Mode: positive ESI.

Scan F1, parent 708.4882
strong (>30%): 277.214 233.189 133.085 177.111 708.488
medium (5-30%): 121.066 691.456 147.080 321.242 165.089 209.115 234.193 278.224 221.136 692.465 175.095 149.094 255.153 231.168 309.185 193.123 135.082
C36H70NO12+; most likely C36H66O12 as [M+NH4]+. No structure assigned. Estimated probability 0.88. It comes off at 9.4 min.
Fragment ions: m/z 133.085 C6H13O3+ | m/z 147.080 C10H11O+ | m/z 175.095 C8H15O4+ | m/z 177.111 C8H17O4+ | m/z 221.136 C10H21O5+ | m/z 233.189 C16H25O+ | m/z 277.214 C18H29O2+ | m/z 278.224 C18H30O2+• | m/z 321.242 C20H33O3+ | m/z 691.456 C36H67O12+ (loss of NH3) | m/z 708.488 precursor
Chance of each structure for C36H66O12 [M+NH4]+: 44% Octoxynol-11, CC(C)(C)CC(C)(C)c1ccc(OCCOCCOCCOCCOCCOCCOCCOCCOCCOCCOCCO)cc1 | 20% CCCCCCCCc1ccc(OCCOCCOCCOCCOCCOCCOCCOCCOCCOCCOCCO)cc1 | 36% something else

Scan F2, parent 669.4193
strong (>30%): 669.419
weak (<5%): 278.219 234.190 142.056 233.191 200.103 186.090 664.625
Composition C34H62NaO11+; not identified further. This ion alone may not settle the call. It comes off at 9.4 min.

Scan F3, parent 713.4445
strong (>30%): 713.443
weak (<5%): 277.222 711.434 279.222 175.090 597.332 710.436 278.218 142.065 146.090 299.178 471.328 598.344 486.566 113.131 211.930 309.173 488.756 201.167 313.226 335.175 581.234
Ion formula probably C36H66NaO12+. This ion alone may not settle the call. It comes off at 9.4 min.

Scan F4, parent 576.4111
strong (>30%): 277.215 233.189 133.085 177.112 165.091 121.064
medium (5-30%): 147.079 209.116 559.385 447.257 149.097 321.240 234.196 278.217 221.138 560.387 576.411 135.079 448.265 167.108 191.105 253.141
Tentatively Anapoe-X-114, CC(C)(C)CC(C)(C)c1ccc(OCCOCCOCCOCCOCCOCCOCCOCCO)cc1 (C30H54O9, [M+NH4]+). Estimated probability 0.58. It comes off at 9.4 min.
Fragment ions: m/z 121.064 C8H9O+ | m/z 133.085 C6H13O3+ | m/z 147.079 C10H11O+ | m/z 165.091 C10H13O2+ | m/z 177.112 C8H17O4+ | m/z 209.116 C12H17O3+ | m/z 221.138 C10H21O5+ | m/z 233.189 C16H25O+ | m/z 277.215 C18H29O2+ | m/z 447.257 C22H39O9+ | m/z 576.411 precursor
Chance of each structure for C30H54O9 [M+NH4]+: 58% Anapoe-X-114, CC(C)(C)CC(C)(C)c1ccc(OCCOCCOCCOCCOCCOCCOCCOCCO)cc1 | 42% something else

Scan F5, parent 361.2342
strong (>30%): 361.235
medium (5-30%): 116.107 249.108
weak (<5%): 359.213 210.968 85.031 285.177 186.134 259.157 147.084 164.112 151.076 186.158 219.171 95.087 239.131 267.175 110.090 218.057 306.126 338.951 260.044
Fragments with one fitting formula: 116.107 C6H14NO+. It comes off at 9.5 min.

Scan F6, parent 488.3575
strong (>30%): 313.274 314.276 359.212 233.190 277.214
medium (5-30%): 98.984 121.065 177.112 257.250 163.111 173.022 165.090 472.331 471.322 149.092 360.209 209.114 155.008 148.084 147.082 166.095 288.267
Ion formula probably C26H50NO7+. It comes off at 9.5 min.

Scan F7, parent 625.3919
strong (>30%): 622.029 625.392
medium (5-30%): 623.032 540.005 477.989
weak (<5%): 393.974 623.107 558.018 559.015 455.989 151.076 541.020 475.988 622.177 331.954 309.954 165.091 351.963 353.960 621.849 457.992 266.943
Composition C32H58NaO10+; not identified further. This ion alone may not settle the call. Some main peaks are unassigned, so the spectrum may be mixed. It comes off at 9.5 min.

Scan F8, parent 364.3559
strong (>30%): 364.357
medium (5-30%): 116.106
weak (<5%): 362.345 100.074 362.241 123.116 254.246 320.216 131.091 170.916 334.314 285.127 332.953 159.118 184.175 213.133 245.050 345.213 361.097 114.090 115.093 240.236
Candidate ion formulas, none certain: C24H46NO+ (score 0.22, explains 29%). Fragments with one fitting formula: 123.116 C9H15+. It comes off at 9.5 min.

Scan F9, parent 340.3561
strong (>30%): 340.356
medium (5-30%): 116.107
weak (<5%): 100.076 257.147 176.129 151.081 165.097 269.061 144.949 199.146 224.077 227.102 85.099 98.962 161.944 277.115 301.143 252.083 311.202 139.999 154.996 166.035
Ion formula probably C22H46NO+. It comes off at 9.9 min.

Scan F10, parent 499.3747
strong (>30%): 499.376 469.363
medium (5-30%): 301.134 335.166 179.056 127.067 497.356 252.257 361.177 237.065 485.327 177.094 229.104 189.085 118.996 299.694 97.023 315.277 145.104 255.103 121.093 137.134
Ion formula probably C30H52NaO4+. Some main peaks are unassigned, so the spectrum may be mixed. It comes off at 9.9 min.

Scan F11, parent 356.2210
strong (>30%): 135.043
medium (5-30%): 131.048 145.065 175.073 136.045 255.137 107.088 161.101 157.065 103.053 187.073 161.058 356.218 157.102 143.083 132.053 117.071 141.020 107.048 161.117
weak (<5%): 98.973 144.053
Composition C22H30NO3+; not identified further. Class: Benzodioxoles. A better scan would help confirm this. Estimated probability 0.97. It comes off at 9.9 min.
Fragment ions: m/z 103.053 C8H7+ | m/z 107.048 C7H7O+ | m/z 131.048 C9H7O+ | m/z 135.043 C8H7O2+ | m/z 161.058 C10H9O2+ | m/z 161.117 C8H17O3+ | m/z 255.137 C17H19O2+ | m/z 356.218 precursor

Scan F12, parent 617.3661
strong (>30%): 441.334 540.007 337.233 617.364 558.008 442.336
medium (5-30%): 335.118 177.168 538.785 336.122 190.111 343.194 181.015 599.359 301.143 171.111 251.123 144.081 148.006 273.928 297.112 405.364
Neutral losses: C6H8O6 to 441.334. It comes off at 10.0 min.

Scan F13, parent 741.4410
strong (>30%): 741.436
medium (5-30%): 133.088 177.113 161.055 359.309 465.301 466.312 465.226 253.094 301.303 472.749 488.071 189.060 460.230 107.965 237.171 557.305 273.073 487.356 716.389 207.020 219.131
Ion formula probably C37H66NaO13+. This ion alone may not settle the call. It comes off at 10.1 min.

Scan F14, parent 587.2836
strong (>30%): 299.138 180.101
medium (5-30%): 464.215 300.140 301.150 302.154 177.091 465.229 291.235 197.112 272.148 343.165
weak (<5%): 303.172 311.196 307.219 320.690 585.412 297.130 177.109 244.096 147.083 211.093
C33H39N4O6+; most likely C33H38N4O6 as [M+H]+. No structure assigned. Class: Tetrapyrroles and derivatives. A better scan would help confirm this. Estimated probability 0.91. It comes off at 10.1 min.
Fragment ions: m/z 177.091 C11H13O2+ | m/z 180.101 C10H14NO2+ | m/z 197.112 C6H17N2O5+ | m/z 211.093 C6H15N2O6+ | m/z 244.096 C14H14NO3+ | m/z 272.148 C13H22NO5+ | m/z 299.138 C17H19N2O3+ | m/z 302.154 C21H20NO+ | m/z 303.172 C22H23O+ | m/z 311.196 C16H27N2O4+ | m/z 343.165 C19H23N2O4+ | m/z 464.215 C26H30N3O5+
Chance of each structure for C33H38N4O6 [M+H]+: 30% C=CC1=C(C)C(=Cc2[nH]c(Cc3[nH]c(CC4NC(=O)C(C)=C4C=C)c(C)c3CCC(=O)O)c(CCC(=O)O)c2C)NC1=O | 70% something else

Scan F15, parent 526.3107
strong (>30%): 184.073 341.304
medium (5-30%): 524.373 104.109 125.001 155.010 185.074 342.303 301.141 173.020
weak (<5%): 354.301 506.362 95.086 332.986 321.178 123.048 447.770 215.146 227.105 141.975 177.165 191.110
Likely the lipid LPS 18:0 (C24H48NO9P, [M+H]+). Estimated probability 0.74. It comes off at 10.1 min.
Fragment ions: m/z 155.010 C3H8O5P+ | m/z 173.020 C3H10O6P+ | m/z 184.073 C5H15NO4P+ | m/z 301.141 C11H26O7P+ | m/z 341.304 C21H41O3+

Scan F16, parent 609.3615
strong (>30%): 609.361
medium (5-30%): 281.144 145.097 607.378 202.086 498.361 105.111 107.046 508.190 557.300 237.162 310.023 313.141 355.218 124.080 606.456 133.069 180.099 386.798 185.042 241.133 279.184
Ion formula probably C31H54NaO10+. This ion alone may not settle the call. It comes off at 10.1 min.

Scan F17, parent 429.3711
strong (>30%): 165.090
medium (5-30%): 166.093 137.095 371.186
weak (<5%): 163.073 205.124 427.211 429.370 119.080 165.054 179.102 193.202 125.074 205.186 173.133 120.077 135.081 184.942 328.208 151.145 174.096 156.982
Ion formula probably C29H49O2+. A better scan would help confirm this. Estimated probability 0.86. It comes off at 10.6 min.
Fragment ions: m/z 137.095 C9H13O+ | m/z 165.090 C10H13O2+ | m/z 429.370 precursor

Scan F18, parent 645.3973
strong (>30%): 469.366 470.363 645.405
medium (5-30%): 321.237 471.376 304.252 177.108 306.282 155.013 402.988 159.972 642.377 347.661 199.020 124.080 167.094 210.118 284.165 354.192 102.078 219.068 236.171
Neutral losses: C6H8O6 to 469.366. It comes off at 10.6 min.

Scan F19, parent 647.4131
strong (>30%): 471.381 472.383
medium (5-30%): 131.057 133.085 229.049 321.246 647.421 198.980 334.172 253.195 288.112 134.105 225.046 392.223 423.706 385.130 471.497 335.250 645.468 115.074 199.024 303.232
Neutral losses: C6H8O6 to 471.381. Fragments with one fitting formula: 133.085 C6H13O3+. Often a marker: 133.085 (polyethylene glycol unit); isomers are possible. It comes off at 11.2 min.

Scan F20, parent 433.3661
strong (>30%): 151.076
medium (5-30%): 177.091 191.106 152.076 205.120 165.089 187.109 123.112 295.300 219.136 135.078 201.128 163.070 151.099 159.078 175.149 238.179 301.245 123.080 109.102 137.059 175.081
Ion formula probably C28H49O3+. Estimated probability 0.55. It comes off at 11.5 min.
Fragment ions: m/z 109.102 C8H13+ | m/z 123.080 C8H11O+ | m/z 137.059 C8H9O2+ | m/z 151.076 C9H11O2+ | m/z 177.091 C11H13O2+ | m/z 191.106 C12H15O2+ | m/z 201.128 C14H17O+ | m/z 205.120 C13H17O2+ | m/z 219.136 C14H19O2+ | m/z 295.300 C20H39O+

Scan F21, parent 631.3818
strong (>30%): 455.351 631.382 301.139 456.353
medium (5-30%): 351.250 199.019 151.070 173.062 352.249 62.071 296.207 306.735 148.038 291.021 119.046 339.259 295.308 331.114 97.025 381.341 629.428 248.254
Ion formula probably C34H56NaO9+. Estimated probability 0.55. It comes off at 11.5 min.
Fragment ions: m/z 97.025 C3H6NaO2+ | m/z 119.046 C6H8NaO+ | m/z 301.139 C16H22NaO4+ | m/z 331.114 C16H20NaO6+ | m/z 455.351 C30H47O3+ | m/z 631.382 precursor

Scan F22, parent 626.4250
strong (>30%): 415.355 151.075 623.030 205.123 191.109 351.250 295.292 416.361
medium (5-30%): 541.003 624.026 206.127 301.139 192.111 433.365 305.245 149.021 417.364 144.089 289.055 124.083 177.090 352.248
C34H60NO9+; most likely C34H56O9 as [M+NH4]+. No structure assigned. It comes off at 11.5 min.

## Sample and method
Organisms in the study include: Homo sapiens, Rattus norvegicus
Instrument: maXis
Preparation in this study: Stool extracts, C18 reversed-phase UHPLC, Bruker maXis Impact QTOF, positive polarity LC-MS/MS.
Material: stool
Method: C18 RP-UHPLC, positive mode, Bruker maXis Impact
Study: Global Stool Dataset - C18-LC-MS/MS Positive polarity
